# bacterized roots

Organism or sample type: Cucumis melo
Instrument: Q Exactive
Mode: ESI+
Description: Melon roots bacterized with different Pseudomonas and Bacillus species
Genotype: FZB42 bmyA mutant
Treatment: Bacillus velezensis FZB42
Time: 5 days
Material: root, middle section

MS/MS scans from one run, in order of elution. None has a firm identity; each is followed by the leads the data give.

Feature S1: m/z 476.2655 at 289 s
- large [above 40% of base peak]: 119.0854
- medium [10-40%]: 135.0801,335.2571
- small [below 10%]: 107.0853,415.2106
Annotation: Fragments with one fitting formula: 135.0801 C9H11O+, 119.0854 C9H11+, 107.0853 C8H11+. Formula candidates: C26H38NO7+, score 0.21.

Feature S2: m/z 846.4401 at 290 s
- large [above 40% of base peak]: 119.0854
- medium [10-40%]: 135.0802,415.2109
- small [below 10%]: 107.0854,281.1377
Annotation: Fragments with one fitting formula: 135.0802 C9H11O+, 119.0854 C9H11+, 107.0854 C8H11+.

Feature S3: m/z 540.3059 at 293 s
- large [above 40% of base peak]: 104.1068 [C5H14NO+],481.2315 [C23H39NaO7P+]
- medium [10-40%]: 146.9814 [C2H5NaO4P+],540.3057 [C26H48NNaO7P+ precursor]
- small [below 10%]: 86.0962 [C5H12N+]
Annotation: Ion C26H48NNaO7P+, likely [M+Na]+ of C26H48NO7P; structure open. Confidence 0.98.

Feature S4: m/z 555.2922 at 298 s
- large [above 40% of base peak]: 155.0101 [C3H8O5P+],313.2731 [C19H37O3+]
- medium [10-40%]: 98.9841 [H4O4P+],95.0853 [C7H11+]
- small [below 10%]: 81.0700 [C6H9+],109.1009 [C8H13+],140.0680,239.2347,81.0339 [C5H5O+],94.0524
Annotation: Probably LPI 16:0, C25H49O12P, as [M+H-H2O]+. Confidence 0.80.

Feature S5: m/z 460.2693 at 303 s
- large [above 40% of base peak]: 119.0853 [C9H11+]
- medium [10-40%]: 135.0802 [C9H11O+],133.0647 [C9H9O+]
- small [below 10%]: 107.0855 [C8H11+]
Annotation: Ion C26H38NO6+, likely [M+NH4]+ of C26H34O6; structure open. A better scan would help confirm this. Confidence 0.73.

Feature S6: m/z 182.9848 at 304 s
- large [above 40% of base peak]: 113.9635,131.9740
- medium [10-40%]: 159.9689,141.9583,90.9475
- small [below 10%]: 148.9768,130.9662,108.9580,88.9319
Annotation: Reads as iron adduct ion (FeC5H7N2O2+). Confidence 0.91.

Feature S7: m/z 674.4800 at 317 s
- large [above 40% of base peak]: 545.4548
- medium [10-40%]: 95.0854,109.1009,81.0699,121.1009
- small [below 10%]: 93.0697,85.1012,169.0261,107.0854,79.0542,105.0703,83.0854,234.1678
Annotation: Fragments with one fitting formula: 121.1009 C9H13+, 109.1009 C8H13+, 107.0854 C8H11+, 95.0854 C7H11+, 93.0697 C7H9+, 85.1012 C6H13+, 81.0699 C6H9+.

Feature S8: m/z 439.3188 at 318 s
- large [above 40% of base peak]: 439.3197 [C29H43O3+ precursor]
- medium [10-40%]: 95.0854 [C7H11+],421.3085 [C29H41O2+]
- small [below 10%]: 81.0698 [C6H9+],422.4347,137.1325 [C10H17+],107.0855 [C8H11+],109.1015 [C8H13+],356.0594,119.0845 [C9H11+],189.1634 [C14H21+],429.9059,245.1549,306.1393,159.0793 [C11H11O+],135.1166 [C10H15+],277.9377
Annotation: Composition C29H43O3+; not identified further. A better scan would help confirm this. Confidence 0.91.

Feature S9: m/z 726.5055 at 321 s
- large [above 40% of base peak]: 597.4864
- medium [10-40%]: 81.0699 [C6H9+],95.0853 [C7H11+],93.0697 [C7H9+],79.0543 [C6H7+],121.1009 [C9H13+],107.0853 [C8H11+],109.1010 [C8H13+],135.1165 [C10H15+],91.0540 [C7H7+]
- small [below 10%]: 169.0258 [C4H10O5P+],133.1009 [C10H13+],119.0853 [C9H11+],105.0697 [C8H9+],123.1165 [C9H15+],83.0855 [C6H11+],149.1322 [C11H17+],161.1320 [C12H17+],147.1164 [C11H15+],112.9997 [CH6O4P+],263.2357 [C18H31O+],261.2207 [C18H29O+],97.1010 [C7H13+]
Annotation: Tentatively CCC=CCC=CCC=CCCCCCCCC(=O)OC(COC(=O)CCCCCCCC=CCC=CCCCCC)COP(=O)(O)OC or a related isomer (C40H69O8P, [M+NH4]+). Confidence 0.66.
Ranked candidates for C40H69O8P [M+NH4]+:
CCC=CCC=CCC=CCCCCCCCC(=O)OC(COC(=O)CCCCCCCC=CCC=CCCCCC)COP(=O)(O)OC: 0.66
CCC=CCC=CCC=CCCCCCCCCCC(=O)OC(COC(=O)CCCCCCCC=CCC=CCCC)COP(=O)(O)OC: 0.04
something else: 0.30

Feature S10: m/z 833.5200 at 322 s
- large [above 40% of base peak]: 573.4865 [C37H65O4+]
- medium [10-40%]: 95.0853 [C7H11+],81.0698 [C6H9+],93.0697 [C7H9+],109.1008 [C8H13+],121.1009 [C9H13+],79.0542 [C6H7+],107.0853 [C8H11+]
- small [below 10%]: 83.0855 [C6H11+],85.1013 [C6H13+],97.1010 [C7H13+],105.0698 [C8H9+],135.1166 [C10H15+],123.1164 [C9H15+],131.0852 [C10H11+],184.0735,239.2370 [C16H31O+]
Annotation: A weak lead: PI 34:3, C43H77O13P, [M+H]+. Confidence 0.53.

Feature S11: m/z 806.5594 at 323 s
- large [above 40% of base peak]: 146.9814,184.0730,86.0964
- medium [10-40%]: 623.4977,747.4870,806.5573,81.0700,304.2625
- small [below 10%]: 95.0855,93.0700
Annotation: Best ion formula, uncertain: C46H79NO8P+. What was isolated is the M+2 isotope of that ion. Confidence 0.69.

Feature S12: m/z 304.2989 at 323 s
- large [above 40% of base peak]: 304.2989 [C21H38N+ precursor],91.0541 [C7H7+]
- medium [10-40%]: 212.2369 [C14H30N+]
Annotation: Ion C21H38N+, likely [M]+ of C21H38N; structure open. Class: Benzene and substituted derivatives. Confidence 0.87.
Ranked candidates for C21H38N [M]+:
Benzododecinium, CCCCCCCCCCCC[N+](C)(C)Cc1ccccc1: 0.30
benzyl-dodecan-2-yl-dimethylazanium, CCCCCCCCCCC(C)[N+](C)(C)Cc1ccccc1: 0.05
something else: 0.65

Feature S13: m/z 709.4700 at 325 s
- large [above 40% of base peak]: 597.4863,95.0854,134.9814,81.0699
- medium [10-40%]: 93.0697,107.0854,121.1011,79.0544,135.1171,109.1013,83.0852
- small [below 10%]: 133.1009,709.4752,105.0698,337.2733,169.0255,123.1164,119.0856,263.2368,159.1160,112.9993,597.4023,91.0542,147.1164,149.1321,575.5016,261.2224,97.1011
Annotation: Fragments with one fitting formula: 159.1160 C12H15+, 135.1171 C10H15+, 133.1009 C10H13+, 123.1164 C9H15+, 121.1011 C9H13+, 119.0856 C9H11+, 109.1013 C8H13+, 107.0854 C8H11+, 105.0698 C8H9+, 95.0854 C7H11+, 93.0697 C7H9+, 83.0852 C6H11+, 81.0699 C6H9+, 79.0544 C6H7+.

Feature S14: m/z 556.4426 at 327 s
- large [above 40% of base peak]: 89.0596 [C4H9O2+],133.0855 [C6H13O3+]
- medium [10-40%]: 85.1012 [C6H13+],177.1120 [C8H17O4+]
- small [below 10%]: 117.0911 [C6H13O2+],97.1010 [C7H13+],301.2739 [C18H37O3+]
Annotation: Tentatively Octaethylene glycol monododecyl ether, CCCCCCCCCCCCOCCOCCOCCOCCOCCOCCOCCOCCO or a related isomer (C28H58O9, [M+NH4]+). Class: Organooxygen compounds. Confidence 0.57.
Ranked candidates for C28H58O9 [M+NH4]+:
Octaethylene glycol monododecyl ether, CCCCCCCCCCCCOCCOCCOCCOCCOCCOCCOCCOCCO: 0.57
something else: 0.43

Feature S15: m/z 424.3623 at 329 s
- large [above 40% of base peak]: 89.0596,133.0857
- medium [10-40%]: 239.1484 [C10H23O6+],407.3355 [C22H47O6+],85.1012 [C6H13+],177.1127
- small [below 10%]: 184.0730
Annotation: [M+NH4]+ of C22H46O6; probably Laureth-5, CCCCCCCCCCCCOCCOCCOCCOCCOCCO or a near isomer. Confidence 0.81.
Ranked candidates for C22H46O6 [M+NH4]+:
Laureth-5, CCCCCCCCCCCCOCCOCCOCCOCCOCCO: 0.81
something else: 0.19
